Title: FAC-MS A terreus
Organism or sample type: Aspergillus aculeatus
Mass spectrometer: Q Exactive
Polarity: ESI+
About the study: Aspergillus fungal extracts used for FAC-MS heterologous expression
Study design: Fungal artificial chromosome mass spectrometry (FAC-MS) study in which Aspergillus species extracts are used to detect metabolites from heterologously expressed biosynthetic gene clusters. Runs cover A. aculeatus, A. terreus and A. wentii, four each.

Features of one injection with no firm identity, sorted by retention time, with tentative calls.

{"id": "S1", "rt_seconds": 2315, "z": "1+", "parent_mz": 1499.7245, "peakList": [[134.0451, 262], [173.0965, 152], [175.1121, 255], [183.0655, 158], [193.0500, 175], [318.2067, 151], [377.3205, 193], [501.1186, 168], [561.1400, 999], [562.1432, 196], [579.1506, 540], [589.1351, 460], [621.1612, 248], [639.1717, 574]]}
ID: Not annotated.

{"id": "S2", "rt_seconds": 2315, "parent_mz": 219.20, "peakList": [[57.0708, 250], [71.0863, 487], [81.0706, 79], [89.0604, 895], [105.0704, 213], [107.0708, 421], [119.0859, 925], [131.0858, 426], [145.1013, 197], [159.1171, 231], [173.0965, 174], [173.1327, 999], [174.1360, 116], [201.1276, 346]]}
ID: No confident match or formula.

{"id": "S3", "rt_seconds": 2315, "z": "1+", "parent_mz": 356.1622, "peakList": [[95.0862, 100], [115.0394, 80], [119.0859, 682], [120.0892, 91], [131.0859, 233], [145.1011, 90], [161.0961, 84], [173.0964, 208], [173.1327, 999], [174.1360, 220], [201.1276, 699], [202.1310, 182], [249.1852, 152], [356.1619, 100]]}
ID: By mass alone: 173.1327 C13H17+, 145.1011 C11H13+, 131.0859 C10H11+, 119.0859 C9H11+, 115.0394 C5H7O3+, 95.0862 C7H11+.

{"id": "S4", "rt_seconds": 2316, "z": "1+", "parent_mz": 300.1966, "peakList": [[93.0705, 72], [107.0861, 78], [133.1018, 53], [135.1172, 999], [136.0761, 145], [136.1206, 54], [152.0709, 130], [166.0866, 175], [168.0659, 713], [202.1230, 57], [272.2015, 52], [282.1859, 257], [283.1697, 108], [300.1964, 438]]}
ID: By mass alone: 136.0761 C8H10NO+, 133.1018 C10H13+, 107.0861 C8H11+, 93.0705 C7H9+.

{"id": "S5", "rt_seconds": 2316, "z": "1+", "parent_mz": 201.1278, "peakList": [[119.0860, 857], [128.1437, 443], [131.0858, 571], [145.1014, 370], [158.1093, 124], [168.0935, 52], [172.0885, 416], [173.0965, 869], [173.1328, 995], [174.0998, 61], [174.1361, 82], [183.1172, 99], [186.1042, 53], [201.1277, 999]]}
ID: By mass alone: 173.1328 C13H17+, 145.1014 C11H13+, 131.0858 C10H11+, 128.1437 C8H18N+, 119.0860 C9H11+.

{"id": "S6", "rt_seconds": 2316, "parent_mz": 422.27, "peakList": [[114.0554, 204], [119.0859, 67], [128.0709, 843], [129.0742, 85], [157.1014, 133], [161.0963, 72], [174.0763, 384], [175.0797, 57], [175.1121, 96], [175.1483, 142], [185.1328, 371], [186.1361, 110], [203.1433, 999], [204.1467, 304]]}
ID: By mass alone: 157.1014 C12H13+, 119.0859 C9H11+, 114.0554 C5H8NO2+.

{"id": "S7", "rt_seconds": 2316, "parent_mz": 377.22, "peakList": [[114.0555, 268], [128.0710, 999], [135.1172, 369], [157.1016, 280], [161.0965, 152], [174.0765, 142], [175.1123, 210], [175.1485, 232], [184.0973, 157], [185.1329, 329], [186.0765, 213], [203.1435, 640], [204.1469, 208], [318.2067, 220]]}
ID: By mass alone: 157.1016 C12H13+, 128.0710 C6H10NO2+, 114.0555 C5H8NO2+.

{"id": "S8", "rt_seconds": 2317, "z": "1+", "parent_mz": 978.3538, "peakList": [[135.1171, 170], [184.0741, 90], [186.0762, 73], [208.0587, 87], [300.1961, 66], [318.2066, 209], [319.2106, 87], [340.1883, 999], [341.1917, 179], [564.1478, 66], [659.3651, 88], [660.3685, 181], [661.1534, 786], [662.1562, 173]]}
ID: No annotation.

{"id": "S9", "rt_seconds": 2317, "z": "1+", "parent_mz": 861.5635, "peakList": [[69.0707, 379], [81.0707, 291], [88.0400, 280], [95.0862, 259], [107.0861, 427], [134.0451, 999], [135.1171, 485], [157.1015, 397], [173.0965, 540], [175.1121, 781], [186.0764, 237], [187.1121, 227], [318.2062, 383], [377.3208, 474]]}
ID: By mass alone: 157.1015 C12H13+, 107.0861 C8H11+, 95.0862 C7H11+, 88.0400 C3H6NO2+, 81.0707 C6H9+, 69.0707 C5H9+.

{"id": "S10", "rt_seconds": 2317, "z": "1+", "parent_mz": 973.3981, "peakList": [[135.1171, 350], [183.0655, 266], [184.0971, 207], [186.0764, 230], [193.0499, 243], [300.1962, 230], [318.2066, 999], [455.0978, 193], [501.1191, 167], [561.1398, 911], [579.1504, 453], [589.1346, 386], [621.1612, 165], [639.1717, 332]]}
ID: Unassigned.

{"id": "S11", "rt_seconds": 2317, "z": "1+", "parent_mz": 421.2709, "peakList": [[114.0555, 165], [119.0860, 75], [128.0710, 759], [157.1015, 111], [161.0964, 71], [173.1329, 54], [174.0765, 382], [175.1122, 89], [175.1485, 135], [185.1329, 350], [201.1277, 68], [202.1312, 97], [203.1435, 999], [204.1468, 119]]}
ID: By mass alone: 173.1329 C13H17+, 157.1015 C12H13+, 128.0710 C6H10NO2+, 119.0860 C9H11+, 114.0555 C5H8NO2+.

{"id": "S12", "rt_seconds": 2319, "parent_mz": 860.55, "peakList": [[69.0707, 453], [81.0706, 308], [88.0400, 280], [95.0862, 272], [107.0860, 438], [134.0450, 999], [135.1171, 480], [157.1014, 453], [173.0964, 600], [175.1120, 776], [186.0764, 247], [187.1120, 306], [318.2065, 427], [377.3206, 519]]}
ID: By mass alone: 157.1014 C12H13+, 107.0860 C8H11+, 95.0862 C7H11+, 88.0400 C3H6NO2+, 81.0706 C6H9+, 69.0707 C5H9+.

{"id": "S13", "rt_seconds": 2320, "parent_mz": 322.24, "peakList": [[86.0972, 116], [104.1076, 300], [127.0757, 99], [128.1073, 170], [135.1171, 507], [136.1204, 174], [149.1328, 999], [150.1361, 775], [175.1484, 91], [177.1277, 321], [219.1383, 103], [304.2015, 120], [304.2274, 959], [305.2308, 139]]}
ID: By mass alone: 128.1073 C7H14NO+, 127.0757 C7H11O2+, 104.1076 C5H14NO+, 86.0972 C5H12N+.

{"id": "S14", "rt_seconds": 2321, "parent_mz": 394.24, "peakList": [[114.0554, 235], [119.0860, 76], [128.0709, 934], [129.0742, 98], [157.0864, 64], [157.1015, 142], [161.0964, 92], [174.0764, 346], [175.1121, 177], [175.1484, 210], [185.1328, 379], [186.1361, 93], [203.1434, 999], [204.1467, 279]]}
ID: By mass alone: 157.1015 C12H13+, 157.0864 C8H13O3+, 128.0709 C6H10NO2+, 119.0860 C9H11+, 114.0554 C5H8NO2+.

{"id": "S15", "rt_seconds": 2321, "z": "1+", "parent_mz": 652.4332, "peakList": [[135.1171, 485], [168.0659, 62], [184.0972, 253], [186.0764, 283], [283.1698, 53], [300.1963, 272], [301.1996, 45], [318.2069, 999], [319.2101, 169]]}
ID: Unknown.
